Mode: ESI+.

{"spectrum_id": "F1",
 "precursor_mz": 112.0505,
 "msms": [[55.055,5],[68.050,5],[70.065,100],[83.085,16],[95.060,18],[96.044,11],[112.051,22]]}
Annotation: Ion C4H6N3O+, likely [M+H]+ of C4H5N3O; structure open. Much of the strong signal is not assigned to this ion. RT = 10.8 min

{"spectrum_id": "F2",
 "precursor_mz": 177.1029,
 "msms": [[60.056,46],[70.065,82,"C4H8N+"],[71.069,25],[72.072,10],[72.081,6,"C4H10N+"],[87.044,6],[117.074,10],[118.075,37],[119.049,100,"C8H7O+"],[120.081,13,"C8H10N+"],[130.098,7],[132.103,7],[160.097,12],[177.102,35,"C10H13N2O+ (precursor)"]]}
Annotation: Best ion formula, uncertain: C10H13N2O+. (p = 0.52). RT = 12.6 min

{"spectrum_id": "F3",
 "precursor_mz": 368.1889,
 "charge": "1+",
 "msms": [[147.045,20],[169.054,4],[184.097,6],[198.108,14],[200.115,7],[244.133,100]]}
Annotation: Formula candidates: C19H30NO4S+ 0.24. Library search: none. RT = 9.6 min

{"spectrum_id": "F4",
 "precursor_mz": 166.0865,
 "msms": [[70.065,16,"C4H8N+"],[73.065,5,"C4H9O+"],[87.044,16,"C4H7O2+"],[103.054,6,"C8H7+"],[120.081,100,"C8H10N+ phenylalanine immonium"],[124.087,7],[166.086,5,"C9H12NO2+ (precursor)"]]}
Annotation: Likely Phenylalanine, NC(Cc1ccccc1)C(=O)O (C9H11NO2, [M+H]+). (p = 0.88). RT = 13.6 min.
Structure candidates for C9H11NO2 [M+H]+, most likely first: 88% Phenylalanine, NC(Cc1ccccc1)C(=O)O | 12% other

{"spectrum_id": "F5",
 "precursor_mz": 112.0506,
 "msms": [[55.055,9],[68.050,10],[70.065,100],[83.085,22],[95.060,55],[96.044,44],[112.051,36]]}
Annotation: Ion C4H6N3O+, likely [M+H]+ of C4H5N3O; structure open. RT = 13.7 min

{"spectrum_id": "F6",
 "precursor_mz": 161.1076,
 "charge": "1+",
 "msms": [[72.081,99,"C4H10N+"],[73.084,48],[84.044,100],[84.081,11,"C5H10N+"],[88.021,5],[115.059,4],[116.089,4],[120.081,38,"C8H10N+"],[127.131,14],[132.081,62,"C9H10N+"],[143.118,9],[144.082,8],[144.102,7],[161.107,26,"C10H13N2+ (precursor)"]]}
Annotation: Ion formula C10H13N2+; adduct and structure open. (p = 0.98). RT = 10.1 min

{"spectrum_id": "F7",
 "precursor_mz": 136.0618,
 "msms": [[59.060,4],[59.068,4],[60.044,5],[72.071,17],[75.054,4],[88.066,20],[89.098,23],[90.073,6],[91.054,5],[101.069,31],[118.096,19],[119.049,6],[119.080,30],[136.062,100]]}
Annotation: Best ion formula, uncertain: C5H6N5+. Much of the strong signal is not assigned to this ion. RT = 9.4 min

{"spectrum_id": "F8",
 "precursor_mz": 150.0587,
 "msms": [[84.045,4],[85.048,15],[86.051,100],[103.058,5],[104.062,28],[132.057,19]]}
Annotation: Best ion formula, uncertain: C5H12NO2S+. Much of the strong signal is not assigned to this ion. RT = 9.4 min

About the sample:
Organism: Mus musculus
Acquired on: Q Exactive
Method: Q Exactive; 13C6-glucose labelling
Material: bone marrow-derived macrophages
Dataset: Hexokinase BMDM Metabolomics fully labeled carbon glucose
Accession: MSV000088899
